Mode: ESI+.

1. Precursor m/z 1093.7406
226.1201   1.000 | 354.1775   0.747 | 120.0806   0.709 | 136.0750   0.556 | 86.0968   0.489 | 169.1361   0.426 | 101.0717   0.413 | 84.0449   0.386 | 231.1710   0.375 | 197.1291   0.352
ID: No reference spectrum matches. Formula: undetermined. Fragments with one fitting formula: 120.0806 C8H10N+, 101.0717 C4H9N2O+, 86.0968 C5H12N+, 84.0449 C4H6NO+. Possible markers: 120.0806 (phenylalanine immonium), 86.0968 (leucine or isoleucine immonium), 84.0449 (glutamate or glutamine fragment). Retention time: 4.9 min.

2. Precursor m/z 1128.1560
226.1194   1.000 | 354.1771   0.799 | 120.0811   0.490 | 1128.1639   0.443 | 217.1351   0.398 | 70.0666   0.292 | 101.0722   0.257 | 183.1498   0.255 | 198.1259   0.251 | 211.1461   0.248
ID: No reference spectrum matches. Formula: undetermined. Fragments with one fitting formula: 120.0811 C8H10N+. Possible markers: 120.0811 (phenylalanine immonium). Retention time: 4.9 min.

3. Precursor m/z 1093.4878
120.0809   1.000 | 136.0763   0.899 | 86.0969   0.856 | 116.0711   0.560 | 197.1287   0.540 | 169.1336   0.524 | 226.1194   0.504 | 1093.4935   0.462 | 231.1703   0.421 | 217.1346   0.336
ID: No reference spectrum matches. Formula: undetermined. Fragments with one fitting formula: 169.1336 C9H17N2O+, 136.0763 C8H10NO+, 120.0809 C8H10N+, 116.0711 C5H10NO2+, 86.0969 C5H12N+. Possible markers: 136.0763 (tyrosine immonium), 120.0809 (phenylalanine immonium), 86.0969 (leucine or isoleucine immonium). Retention time: 4.8 min.

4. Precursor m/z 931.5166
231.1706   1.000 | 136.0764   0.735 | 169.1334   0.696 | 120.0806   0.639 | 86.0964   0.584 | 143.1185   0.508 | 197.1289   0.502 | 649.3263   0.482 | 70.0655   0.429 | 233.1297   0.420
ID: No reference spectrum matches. Formula: undetermined. Fragments with one fitting formula: 143.1185 C7H15N2O+, 136.0764 C8H10NO+, 120.0806 C8H10N+, 86.0964 C5H12N+, 70.0655 C4H8N+. Possible markers: 136.0764 (tyrosine immonium), 120.0806 (phenylalanine immonium), 86.0964 (leucine or isoleucine immonium). Retention time: 4.9 min.

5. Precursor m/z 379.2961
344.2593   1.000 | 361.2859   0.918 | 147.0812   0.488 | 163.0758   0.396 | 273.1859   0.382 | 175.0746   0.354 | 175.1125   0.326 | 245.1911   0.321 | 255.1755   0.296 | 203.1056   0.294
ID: Tentative composition C22H39N2O3+. Retention time: 4.9 min.
Peak formulas, by exact mass: 147.0812 C10H11O+; 163.0758 C10H11O2+; 175.1125 C12H15O+; 245.1911 C17H25O+; 344.2593 C22H34NO2+ (H2O + NH3 lost); 361.2859 C22H37N2O2+ (H2O lost)

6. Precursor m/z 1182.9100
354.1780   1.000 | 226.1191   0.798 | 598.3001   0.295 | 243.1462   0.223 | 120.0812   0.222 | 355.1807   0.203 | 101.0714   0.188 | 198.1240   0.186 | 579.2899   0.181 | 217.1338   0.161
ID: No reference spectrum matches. Formula: undetermined. Fragments with one fitting formula: 120.0812 C8H10N+, 101.0714 C4H9N2O+. Possible markers: 120.0812 (phenylalanine immonium). Retention time: 4.9 min.

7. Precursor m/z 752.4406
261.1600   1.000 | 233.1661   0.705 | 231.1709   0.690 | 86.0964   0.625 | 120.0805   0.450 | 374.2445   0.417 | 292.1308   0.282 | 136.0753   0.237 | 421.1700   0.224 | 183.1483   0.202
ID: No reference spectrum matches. Formula: undetermined. Fragments with one fitting formula: 120.0805 C8H10N+, 86.0964 C5H12N+. Possible markers: 120.0805 (phenylalanine immonium), 86.0964 (leucine or isoleucine immonium). Retention time: 4.8 min.

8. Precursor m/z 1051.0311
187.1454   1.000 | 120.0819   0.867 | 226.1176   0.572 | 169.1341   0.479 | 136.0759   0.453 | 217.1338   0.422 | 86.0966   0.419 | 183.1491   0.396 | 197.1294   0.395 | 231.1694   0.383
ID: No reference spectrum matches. Formula: undetermined. Fragments with one fitting formula: 169.1341 C9H17N2O+, 136.0759 C8H10NO+, 86.0966 C5H12N+. Possible markers: 136.0759 (tyrosine immonium), 86.0966 (leucine or isoleucine immonium). Retention time: 5.0 min.

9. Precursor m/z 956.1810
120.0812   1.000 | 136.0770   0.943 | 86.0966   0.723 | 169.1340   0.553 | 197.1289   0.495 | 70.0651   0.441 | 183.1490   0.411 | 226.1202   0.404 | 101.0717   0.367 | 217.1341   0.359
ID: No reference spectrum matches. Formula: undetermined. Fragments with one fitting formula: 169.1340 C9H17N2O+, 120.0812 C8H10N+, 101.0717 C4H9N2O+, 86.0966 C5H12N+, 70.0651 C4H8N+. Possible markers: 120.0812 (phenylalanine immonium), 86.0966 (leucine or isoleucine immonium), 70.0651 (proline immonium). Retention time: 4.8 min.

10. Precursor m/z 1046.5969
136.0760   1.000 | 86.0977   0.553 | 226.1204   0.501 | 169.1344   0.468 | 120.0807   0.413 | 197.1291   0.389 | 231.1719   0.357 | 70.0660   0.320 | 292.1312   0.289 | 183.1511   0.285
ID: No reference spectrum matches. Formula: undetermined. Fragments with one fitting formula: 169.1344 C9H17N2O+, 136.0760 C8H10NO+, 120.0807 C8H10N+. Possible markers: 136.0760 (tyrosine immonium), 120.0807 (phenylalanine immonium). Retention time: 4.7 min.

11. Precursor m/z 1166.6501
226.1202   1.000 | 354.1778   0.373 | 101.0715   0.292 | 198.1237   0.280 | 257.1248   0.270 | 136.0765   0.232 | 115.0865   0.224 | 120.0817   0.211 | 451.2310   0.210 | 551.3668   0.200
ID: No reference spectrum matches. Formula: undetermined. Fragments with one fitting formula: 136.0765 C8H10NO+, 115.0865 C5H11N2O+, 101.0715 C4H9N2O+. Possible markers: 136.0765 (tyrosine immonium). Retention time: 4.7 min.

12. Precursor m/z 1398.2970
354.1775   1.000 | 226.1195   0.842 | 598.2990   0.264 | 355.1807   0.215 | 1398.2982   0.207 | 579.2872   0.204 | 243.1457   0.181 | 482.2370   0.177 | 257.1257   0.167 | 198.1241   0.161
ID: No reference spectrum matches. Formula: undetermined. Retention time: 5.1 min.

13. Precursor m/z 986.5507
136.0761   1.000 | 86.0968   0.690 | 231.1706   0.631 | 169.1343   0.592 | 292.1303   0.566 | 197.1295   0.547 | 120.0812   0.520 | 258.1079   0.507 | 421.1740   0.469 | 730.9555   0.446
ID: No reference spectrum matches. Formula: undetermined. Fragments with one fitting formula: 169.1343 C9H17N2O+, 136.0761 C8H10NO+, 120.0812 C8H10N+, 86.0968 C5H12N+. Possible markers: 136.0761 (tyrosine immonium), 120.0812 (phenylalanine immonium), 86.0968 (leucine or isoleucine immonium). Retention time: 5.0 min.

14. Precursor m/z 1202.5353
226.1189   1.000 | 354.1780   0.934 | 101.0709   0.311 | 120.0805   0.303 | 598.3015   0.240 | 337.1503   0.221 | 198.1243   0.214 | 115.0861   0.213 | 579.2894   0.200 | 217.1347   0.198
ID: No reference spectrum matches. Formula: undetermined. Fragments with one fitting formula: 120.0805 C8H10N+, 115.0861 C5H11N2O+, 101.0709 C4H9N2O+. Possible markers: 120.0805 (phenylalanine immonium). Retention time: 5.0 min.

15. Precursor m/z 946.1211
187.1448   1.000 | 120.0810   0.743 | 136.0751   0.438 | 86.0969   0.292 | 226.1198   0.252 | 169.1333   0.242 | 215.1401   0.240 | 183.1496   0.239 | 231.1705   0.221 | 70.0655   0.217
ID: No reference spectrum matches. Formula: undetermined. Fragments with one fitting formula: 120.0810 C8H10N+, 86.0969 C5H12N+, 70.0655 C4H8N+. Possible markers: 120.0810 (phenylalanine immonium), 86.0969 (leucine or isoleucine immonium), 70.0655 (proline immonium). Retention time: 5.0 min.

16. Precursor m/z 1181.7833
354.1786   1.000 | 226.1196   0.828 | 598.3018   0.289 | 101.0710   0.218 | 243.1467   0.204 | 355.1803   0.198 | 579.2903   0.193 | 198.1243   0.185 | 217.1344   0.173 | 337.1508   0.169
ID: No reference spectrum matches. Formula: undetermined. Fragments with one fitting formula: 101.0710 C4H9N2O+. Retention time: 4.9 min.

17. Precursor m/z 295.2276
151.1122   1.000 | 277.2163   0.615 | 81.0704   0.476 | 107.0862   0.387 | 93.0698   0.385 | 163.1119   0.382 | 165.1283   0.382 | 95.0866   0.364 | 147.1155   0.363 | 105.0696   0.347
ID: Ion C18H31O3+, likely [M+H]+ of C18H30O3; structure open. Likely class: Fatty Acyls. Retention time: 4.8 min.
Peak formulas, by exact mass: 81.0704 C6H9+; 93.0698 C7H9+; 95.0866 C7H11+; 105.0696 C8H9+; 107.0862 C8H11+; 151.1122 C10H15O+; 163.1119 C11H15O+; 165.1283 C11H17O+; 277.2163 C18H29O2+ (H2O lost)

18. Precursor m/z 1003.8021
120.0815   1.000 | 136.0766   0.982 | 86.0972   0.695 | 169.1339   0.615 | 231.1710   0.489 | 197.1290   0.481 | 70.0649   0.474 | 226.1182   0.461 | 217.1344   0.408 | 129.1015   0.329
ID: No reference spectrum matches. Formula: undetermined. Fragments with one fitting formula: 169.1339 C9H17N2O+, 136.0766 C8H10NO+, 120.0815 C8H10N+, 86.0972 C5H12N+, 70.0649 C4H8N+. Possible markers: 136.0766 (tyrosine immonium), 120.0815 (phenylalanine immonium), 86.0972 (leucine or isoleucine immonium). Retention time: 4.7 min.

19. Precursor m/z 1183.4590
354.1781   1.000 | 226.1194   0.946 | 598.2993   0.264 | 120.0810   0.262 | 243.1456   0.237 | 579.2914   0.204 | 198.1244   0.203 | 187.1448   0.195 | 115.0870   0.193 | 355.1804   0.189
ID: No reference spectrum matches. Formula: undetermined. Fragments with one fitting formula: 120.0810 C8H10N+, 115.0870 C5H11N2O+. Possible markers: 120.0810 (phenylalanine immonium). Retention time: 5.0 min.

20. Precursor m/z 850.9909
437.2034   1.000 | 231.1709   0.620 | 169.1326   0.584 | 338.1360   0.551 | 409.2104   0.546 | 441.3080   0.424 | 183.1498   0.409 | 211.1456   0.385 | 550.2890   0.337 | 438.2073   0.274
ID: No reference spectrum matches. Formula: undetermined. Retention time: 4.7 min.

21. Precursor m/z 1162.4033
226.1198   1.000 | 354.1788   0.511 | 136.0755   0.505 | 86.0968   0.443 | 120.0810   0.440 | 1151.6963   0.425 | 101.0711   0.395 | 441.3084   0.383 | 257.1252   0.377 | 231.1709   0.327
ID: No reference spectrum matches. Formula: undetermined. Fragments with one fitting formula: 120.0810 C8H10N+, 101.0711 C4H9N2O+, 86.0968 C5H12N+. Possible markers: 120.0810 (phenylalanine immonium), 86.0968 (leucine or isoleucine immonium). Retention time: 4.8 min.

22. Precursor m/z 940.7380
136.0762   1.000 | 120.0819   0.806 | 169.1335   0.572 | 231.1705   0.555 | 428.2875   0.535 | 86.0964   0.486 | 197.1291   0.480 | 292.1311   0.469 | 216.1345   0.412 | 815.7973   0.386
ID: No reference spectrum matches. Formula: undetermined. Fragments with one fitting formula: 136.0762 C8H10NO+, 86.0964 C5H12N+. Possible markers: 136.0762 (tyrosine immonium), 86.0964 (leucine or isoleucine immonium). Retention time: 4.7 min.

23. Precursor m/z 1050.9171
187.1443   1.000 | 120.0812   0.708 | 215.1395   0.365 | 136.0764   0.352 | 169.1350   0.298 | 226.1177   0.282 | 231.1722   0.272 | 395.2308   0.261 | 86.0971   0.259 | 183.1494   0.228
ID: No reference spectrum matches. Formula: undetermined. Fragments with one fitting formula: 136.0764 C8H10NO+, 120.0812 C8H10N+, 86.0971 C5H12N+. Possible markers: 136.0764 (tyrosine immonium), 120.0812 (phenylalanine immonium), 86.0971 (leucine or isoleucine immonium). Retention time: 5.0 min.

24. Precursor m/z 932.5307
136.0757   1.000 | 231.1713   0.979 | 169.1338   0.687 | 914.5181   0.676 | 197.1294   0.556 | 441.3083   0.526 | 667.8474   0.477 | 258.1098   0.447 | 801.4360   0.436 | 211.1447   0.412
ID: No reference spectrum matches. Formula: undetermined. Precursor loses H2O to 914.5181. Fragments with one fitting formula: 169.1338 C9H17N2O+, 136.0757 C8H10NO+. Possible markers: 136.0757 (tyrosine immonium). Retention time: 5.0 min.

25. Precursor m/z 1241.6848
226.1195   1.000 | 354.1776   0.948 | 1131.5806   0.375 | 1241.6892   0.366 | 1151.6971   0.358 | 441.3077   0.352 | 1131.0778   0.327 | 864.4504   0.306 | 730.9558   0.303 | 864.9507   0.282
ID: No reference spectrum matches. Formula: undetermined. Retention time: 4.9 min.

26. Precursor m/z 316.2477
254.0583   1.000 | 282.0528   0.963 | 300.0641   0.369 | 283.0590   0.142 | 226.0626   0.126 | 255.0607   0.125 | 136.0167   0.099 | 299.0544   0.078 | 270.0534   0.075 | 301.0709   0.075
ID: Tentative composition C17H34NO4+. Some main peaks are unassigned, so the spectrum may be mixed. Retention time: 5.0 min.

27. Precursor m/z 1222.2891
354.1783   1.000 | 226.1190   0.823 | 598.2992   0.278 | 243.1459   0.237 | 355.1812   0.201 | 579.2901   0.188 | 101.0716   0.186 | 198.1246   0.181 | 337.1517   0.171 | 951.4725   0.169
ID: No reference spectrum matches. Formula: undetermined. Fragments with one fitting formula: 101.0716 C4H9N2O+. Retention time: 5.0 min.

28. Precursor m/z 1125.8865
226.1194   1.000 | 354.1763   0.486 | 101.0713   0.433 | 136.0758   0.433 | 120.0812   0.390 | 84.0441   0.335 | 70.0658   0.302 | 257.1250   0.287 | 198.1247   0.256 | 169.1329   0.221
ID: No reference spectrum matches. Formula: undetermined. Fragments with one fitting formula: 136.0758 C8H10NO+, 120.0812 C8H10N+, 101.0713 C4H9N2O+, 84.0441 C4H6NO+, 70.0658 C4H8N+. Possible markers: 136.0758 (tyrosine immonium), 120.0812 (phenylalanine immonium), 84.0441 (glutamate or glutamine fragment). Retention time: 4.7 min.

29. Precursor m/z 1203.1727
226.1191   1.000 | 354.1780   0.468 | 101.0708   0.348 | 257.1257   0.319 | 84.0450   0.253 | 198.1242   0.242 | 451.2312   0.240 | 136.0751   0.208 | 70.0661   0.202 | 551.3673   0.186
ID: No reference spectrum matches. Formula: undetermined. Fragments with one fitting formula: 101.0708 C4H9N2O+, 84.0450 C4H6NO+. Possible markers: 84.0450 (glutamate or glutamine fragment). Retention time: 4.8 min.

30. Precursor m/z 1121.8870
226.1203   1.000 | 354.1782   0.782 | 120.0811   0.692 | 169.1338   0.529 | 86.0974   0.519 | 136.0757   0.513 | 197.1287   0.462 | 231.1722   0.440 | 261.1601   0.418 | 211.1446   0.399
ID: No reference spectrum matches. Formula: undetermined. Fragments with one fitting formula: 169.1338 C9H17N2O+, 136.0757 C8H10NO+, 120.0811 C8H10N+. Possible markers: 136.0757 (tyrosine immonium), 120.0811 (phenylalanine immonium). Retention time: 4.9 min.

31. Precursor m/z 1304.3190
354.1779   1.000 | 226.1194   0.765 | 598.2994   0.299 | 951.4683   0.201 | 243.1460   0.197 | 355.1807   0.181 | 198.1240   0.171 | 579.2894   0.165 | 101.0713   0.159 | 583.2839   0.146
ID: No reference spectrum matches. Formula: undetermined. Fragments with one fitting formula: 101.0713 C4H9N2O+. Retention time: 4.9 min.

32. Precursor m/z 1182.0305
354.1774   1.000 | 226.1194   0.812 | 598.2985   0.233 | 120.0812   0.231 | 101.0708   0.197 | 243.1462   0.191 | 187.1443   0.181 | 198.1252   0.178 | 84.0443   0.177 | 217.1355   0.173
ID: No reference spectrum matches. Formula: undetermined. Fragments with one fitting formula: 120.0812 C8H10N+, 101.0708 C4H9N2O+, 84.0443 C4H6NO+. Possible markers: 120.0812 (phenylalanine immonium), 84.0443 (glutamate or glutamine fragment). Retention time: 5.0 min.

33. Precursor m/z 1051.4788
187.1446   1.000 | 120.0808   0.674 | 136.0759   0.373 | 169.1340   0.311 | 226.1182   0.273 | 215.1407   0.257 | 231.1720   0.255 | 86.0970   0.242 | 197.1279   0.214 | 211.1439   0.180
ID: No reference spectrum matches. Formula: undetermined. Fragments with one fitting formula: 169.1340 C9H17N2O+, 136.0759 C8H10NO+, 120.0808 C8H10N+, 86.0970 C5H12N+. Possible markers: 136.0759 (tyrosine immonium), 120.0808 (phenylalanine immonium), 86.0970 (leucine or isoleucine immonium). Retention time: 4.9 min.

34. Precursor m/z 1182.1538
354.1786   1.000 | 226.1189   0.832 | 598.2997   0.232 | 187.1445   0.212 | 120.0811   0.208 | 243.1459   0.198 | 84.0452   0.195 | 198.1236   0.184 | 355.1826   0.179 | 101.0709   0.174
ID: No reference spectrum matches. Formula: undetermined. Fragments with one fitting formula: 120.0811 C8H10N+, 101.0709 C4H9N2O+. Possible markers: 120.0811 (phenylalanine immonium). Retention time: 5.0 min.

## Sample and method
Source given for the study: food metagenome
MS platform: maXis
Preparation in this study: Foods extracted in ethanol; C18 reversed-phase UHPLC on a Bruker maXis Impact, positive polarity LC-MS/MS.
Dose: 10x dilution
Extract: ethanol
Material: food
Method: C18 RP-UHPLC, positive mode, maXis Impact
Study: FOOD Project - Plate 1
MassIVE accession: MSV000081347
